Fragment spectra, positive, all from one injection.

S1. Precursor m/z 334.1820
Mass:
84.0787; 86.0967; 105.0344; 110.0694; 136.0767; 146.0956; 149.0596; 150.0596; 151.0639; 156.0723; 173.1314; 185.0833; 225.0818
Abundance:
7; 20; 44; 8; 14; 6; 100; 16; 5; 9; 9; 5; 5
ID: Low-mass fragments fit 146.0956 C10H12N+, 86.0967 C5H12N+. Possible markers: 86.0967 (leucine or isoleucine immonium). Observed at 2.6 min.

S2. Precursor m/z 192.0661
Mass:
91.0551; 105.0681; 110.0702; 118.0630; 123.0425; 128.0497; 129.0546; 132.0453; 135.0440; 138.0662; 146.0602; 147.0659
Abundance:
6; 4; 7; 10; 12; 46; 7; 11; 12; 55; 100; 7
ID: [M+H]+ of C10H9NO3, probably (2-oxo-2,3-dihydro-1H-indol-3-yl)acetic acid, O=C(O)CC1C(O)=Nc2ccccc21. Likely class: Indoles and derivatives. Estimated probability 0.84. Observed at 2.7 min.
Annotated peaks: 91.0551: C7H7+ benzyl/tropylium | 128.0497: C9H6N+ (loss of CH2O2 + H2O) | 132.0453: C8H6NO+ (piece *C1C(O)=Nc2ccccc21) | 135.0440: C8H7O2+ (loss of C2H3NO) | 146.0602: C9H8NO+ (loss of CH2O2)
Structure candidates for C10H9NO3 [M+H]+, most likely first: (2-oxo-2,3-dihydro-1H-indol-3-yl)acetic acid, O=C(O)CC1C(O)=Nc2ccccc21 (0.84) | none of these (0.16)

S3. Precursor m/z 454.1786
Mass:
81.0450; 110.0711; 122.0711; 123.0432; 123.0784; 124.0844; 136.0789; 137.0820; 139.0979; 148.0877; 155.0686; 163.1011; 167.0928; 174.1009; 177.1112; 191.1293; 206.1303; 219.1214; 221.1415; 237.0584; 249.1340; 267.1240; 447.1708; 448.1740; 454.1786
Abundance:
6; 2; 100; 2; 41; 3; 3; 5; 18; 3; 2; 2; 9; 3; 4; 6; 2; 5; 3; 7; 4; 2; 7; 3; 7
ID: Low-mass fragments fit 167.0928 C7H11N4O+, 139.0979 C6H11N4+, 122.0711 C6H8N3+, 81.0450 C4H5N2+. Observed at 2.9 min.

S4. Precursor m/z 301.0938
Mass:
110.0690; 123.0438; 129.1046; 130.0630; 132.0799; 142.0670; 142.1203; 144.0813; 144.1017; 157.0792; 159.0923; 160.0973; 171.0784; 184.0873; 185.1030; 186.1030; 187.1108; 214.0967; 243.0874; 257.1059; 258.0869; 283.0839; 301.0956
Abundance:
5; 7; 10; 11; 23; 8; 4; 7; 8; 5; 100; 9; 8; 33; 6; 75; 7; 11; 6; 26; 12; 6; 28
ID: Tentatively 2-(7,8-dimethyl-2,4-dioxobenzo[g]pteridin-10-yl)acetic acid, Cc1cc2nc3c(=O)[nH]c(=O)nc-3n(CC(=O)O)c2cc1C (C14H12N4O4, [M+H]+). Likely class: Pteridines and derivatives. Estimated probability 0.61. Observed at 2.9 min.
Annotated peaks: 123.0438: C7H7O2+ (loss of C7H6N4O2) | 132.0799: C9H10N+ (loss of C5H3N3O4) | 144.0813: C10H10N+ (loss of C4H3N3O4) | 159.0923: C10H11N2+ (loss of C4H2N2O4) | 184.0873: C11H10N3+ (loss of C3H3NO4) | 186.1030: C11H12N3+ (loss of C3HNO4) | 214.0967: C12H12N3O+ (loss of C2HNO3) | 243.0874: C12H11N4O2+ (loss of C2H2O2) | 258.0869: C13H12N3O3+ (loss of HNCO) | 283.0839: C14H11N4O3+ (loss of H2O) | 301.0956: C14H13N4O4+ (precursor)
Structure candidates for C14H12N4O4 [M+H]+, most likely first: 2-(7,8-dimethyl-2,4-dioxobenzo[g]pteridin-10-yl)acetic acid, Cc1cc2nc3c(=O)[nH]c(=O)nc-3n(CC(=O)O)c2cc1C (0.61) | none of these (0.39)

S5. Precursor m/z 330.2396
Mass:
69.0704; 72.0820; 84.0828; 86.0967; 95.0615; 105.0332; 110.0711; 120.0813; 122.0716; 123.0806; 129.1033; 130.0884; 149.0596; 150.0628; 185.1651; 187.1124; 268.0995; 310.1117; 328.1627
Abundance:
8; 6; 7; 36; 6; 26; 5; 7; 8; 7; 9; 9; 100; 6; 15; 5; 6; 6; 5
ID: Likely formula C16H31N3O4 ([M+H]+, ion C16H32N3O4+). A better scan would help confirm this. Estimated probability 0.90. Observed at 2.9 min.
Annotated peaks: 69.0704: C5H9+ | 86.0967: C5H12N+ | 105.0332: C7H5O+ | 110.0711: C5H8N3+ | 120.0813: C8H10N+ | 122.0716: C6H8N3+ | 123.0806: C8H11O+ | 149.0596: C9H9O2+ (loss of C7H23N3O2) | 185.1651: C10H21N2O+ (loss of C6H11NO3) | 187.1124: C13H15O+ (loss of C3H17N3O3)
Structure candidates for C16H31N3O4 [M+H]+, most likely first: Val-Val-Ile, CCC(C)C(NC(=O)C(NC(=O)C(N)C(C)C)C(C)C)C(=O)O (0.06) | Val-Val-Leu, CC(C)CC(NC(=O)C(NC(=O)C(N)C(C)C)C(C)C)C(=O)O (0.04) | none of these (0.90)

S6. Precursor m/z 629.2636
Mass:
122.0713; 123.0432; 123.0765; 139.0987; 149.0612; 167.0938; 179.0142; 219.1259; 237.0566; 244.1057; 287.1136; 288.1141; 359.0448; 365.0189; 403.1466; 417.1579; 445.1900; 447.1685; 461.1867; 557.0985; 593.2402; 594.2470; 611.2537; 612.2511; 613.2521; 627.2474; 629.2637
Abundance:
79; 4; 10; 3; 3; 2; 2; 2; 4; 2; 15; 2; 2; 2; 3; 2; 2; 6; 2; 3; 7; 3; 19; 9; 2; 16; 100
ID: Candidate ion formulas, none certain: C32H34FN8O5+ (score 0.49, explains 91%); C31H38FN4O9+ (score 0.49, explains 91%). Losses from the precursor: H2O to 611.2537. Low-mass fragments fit 122.0713 C6H8N3+. Observed at 3.1 min.

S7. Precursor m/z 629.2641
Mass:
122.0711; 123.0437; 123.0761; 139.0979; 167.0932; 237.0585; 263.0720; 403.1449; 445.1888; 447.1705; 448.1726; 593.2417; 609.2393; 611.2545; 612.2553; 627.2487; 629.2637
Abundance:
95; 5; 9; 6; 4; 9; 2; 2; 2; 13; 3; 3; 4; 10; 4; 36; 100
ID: Candidate ion formulas, none certain: C31H41N4O8S+ (score 0.10, explains 94%). Losses from the precursor: H2O to 611.2545. Low-mass fragments fit 139.0979 C6H11N4+, 122.0711 C6H8N3+. Observed at 3.1 min.

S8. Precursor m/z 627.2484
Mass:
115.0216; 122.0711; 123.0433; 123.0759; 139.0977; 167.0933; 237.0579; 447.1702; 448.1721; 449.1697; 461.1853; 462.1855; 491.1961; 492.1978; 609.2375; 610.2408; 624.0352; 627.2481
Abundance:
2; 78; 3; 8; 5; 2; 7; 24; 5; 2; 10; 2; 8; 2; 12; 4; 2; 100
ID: Candidate ion formulas, none certain: C34H35N4O8+ (score 0.09, explains 89%). Losses from the precursor: H2O to 609.2375. Low-mass fragments fit 139.0977 C6H11N4+, 122.0711 C6H8N3+. Observed at 3.1 min.

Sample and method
Organism or sample type: Homo sapiens
MS platform: maXis
Preparation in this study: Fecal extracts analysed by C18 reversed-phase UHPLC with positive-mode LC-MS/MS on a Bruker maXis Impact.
This injection: time: baseline; treatment: baseline before ketone supplementation; method: C18 RP-UHPLC, positive mode, Bruker maXis Impact; material: feces
Title: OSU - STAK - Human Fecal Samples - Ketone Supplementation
Keywords: fecal, ketone, human
